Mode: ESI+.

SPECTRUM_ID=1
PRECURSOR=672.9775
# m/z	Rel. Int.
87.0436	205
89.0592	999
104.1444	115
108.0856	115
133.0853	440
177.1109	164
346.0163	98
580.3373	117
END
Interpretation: Formula: undetermined. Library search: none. Elutes at 124 s. Collision energy 35.

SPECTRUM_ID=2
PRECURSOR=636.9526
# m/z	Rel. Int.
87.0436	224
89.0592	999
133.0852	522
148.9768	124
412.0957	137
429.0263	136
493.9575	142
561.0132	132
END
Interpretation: Formula: undetermined. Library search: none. The spectrum may be mixed. Elutes at 124 s. Collision energy 35.

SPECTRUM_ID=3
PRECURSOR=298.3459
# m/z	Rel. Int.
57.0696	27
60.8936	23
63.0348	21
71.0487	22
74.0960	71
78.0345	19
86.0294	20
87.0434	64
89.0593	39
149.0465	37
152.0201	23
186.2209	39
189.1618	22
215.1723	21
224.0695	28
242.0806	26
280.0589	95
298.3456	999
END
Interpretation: Ion formula C20H44N+; adduct and structure open. A better scan would help confirm this. Elutes at 132 s. Collision energy 35.

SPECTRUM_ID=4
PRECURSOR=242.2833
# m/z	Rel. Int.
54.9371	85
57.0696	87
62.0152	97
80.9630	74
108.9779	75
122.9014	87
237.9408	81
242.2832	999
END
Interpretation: Ion formula C16H36N+; adduct and structure open. Elutes at 138 s. Collision energy 35.

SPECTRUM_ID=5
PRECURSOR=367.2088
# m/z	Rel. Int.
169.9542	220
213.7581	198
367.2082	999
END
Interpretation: Best ion formula, uncertain: C20H31O6+. A better scan would help confirm this. Elutes at 131 s. Collision energy 35.

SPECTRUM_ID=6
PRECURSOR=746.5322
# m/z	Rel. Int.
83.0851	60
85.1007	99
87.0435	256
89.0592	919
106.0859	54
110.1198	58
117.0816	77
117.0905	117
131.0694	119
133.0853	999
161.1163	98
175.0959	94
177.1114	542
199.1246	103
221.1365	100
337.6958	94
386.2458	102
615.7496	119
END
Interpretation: Formula: undetermined. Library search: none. Elutes at 124 s. Collision energy 35.

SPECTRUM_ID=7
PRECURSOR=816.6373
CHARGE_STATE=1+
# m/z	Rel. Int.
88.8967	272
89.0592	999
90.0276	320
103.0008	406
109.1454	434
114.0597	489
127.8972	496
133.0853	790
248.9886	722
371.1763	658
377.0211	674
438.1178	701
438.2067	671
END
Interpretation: Best ion formula, uncertain: C42H90NO13+. A better scan would help confirm this. Elutes at 146 s. Collision energy 35.

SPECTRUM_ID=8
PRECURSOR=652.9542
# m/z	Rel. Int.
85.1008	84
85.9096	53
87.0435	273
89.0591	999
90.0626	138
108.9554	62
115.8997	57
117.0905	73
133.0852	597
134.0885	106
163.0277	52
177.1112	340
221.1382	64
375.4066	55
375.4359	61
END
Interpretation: Formula: undetermined. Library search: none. The spectrum may be mixed. Elutes at 138 s. Collision energy 35.

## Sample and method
Sample origin: Homo sapiens
Instrument: Obitrap ID-X Tribrid
Study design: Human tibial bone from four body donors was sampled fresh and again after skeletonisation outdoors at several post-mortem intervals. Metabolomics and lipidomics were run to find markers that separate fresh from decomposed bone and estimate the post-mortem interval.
Sample: decomposition stage: Skeletonised; time: 219 days post-mortem; clinical group: deceased body donor; method: HILIC, positive ESI, metabolomics; material: tibial bone
Data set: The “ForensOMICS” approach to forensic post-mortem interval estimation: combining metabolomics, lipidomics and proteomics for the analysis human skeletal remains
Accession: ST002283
